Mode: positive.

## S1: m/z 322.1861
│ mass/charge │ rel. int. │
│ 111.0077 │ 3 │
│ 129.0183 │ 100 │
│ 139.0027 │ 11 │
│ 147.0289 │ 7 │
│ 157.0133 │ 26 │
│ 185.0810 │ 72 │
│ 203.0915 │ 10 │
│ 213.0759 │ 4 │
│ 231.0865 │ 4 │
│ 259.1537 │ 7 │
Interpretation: Fragments with one fitting formula: 147.0289 C5H7O5+. No confident formula. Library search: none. Retention 514 s.

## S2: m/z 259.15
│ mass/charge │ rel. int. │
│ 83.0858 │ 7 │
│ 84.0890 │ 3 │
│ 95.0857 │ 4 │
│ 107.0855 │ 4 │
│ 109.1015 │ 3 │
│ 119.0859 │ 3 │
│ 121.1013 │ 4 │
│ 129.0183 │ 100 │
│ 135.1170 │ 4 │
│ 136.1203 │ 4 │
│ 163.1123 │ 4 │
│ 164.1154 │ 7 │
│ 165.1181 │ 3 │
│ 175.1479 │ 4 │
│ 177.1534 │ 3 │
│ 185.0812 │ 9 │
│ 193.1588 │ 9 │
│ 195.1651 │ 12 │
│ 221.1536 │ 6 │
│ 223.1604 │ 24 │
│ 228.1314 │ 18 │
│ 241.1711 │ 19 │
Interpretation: Fragments with one fitting formula: 83.0858 C6H11+. No confident formula. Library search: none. Retention 515 s.

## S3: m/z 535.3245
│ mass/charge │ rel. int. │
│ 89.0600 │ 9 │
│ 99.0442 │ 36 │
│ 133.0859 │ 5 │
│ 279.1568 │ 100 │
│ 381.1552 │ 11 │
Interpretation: Fragments with one fitting formula: 133.0859 C6H13O3+, 99.0442 C5H7O2+, 89.0600 C4H9O2+. No confident formula. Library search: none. Retention 518 s.

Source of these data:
Source given for the study: environmental samples
Mass spectrometer: Q Exactive
Sample: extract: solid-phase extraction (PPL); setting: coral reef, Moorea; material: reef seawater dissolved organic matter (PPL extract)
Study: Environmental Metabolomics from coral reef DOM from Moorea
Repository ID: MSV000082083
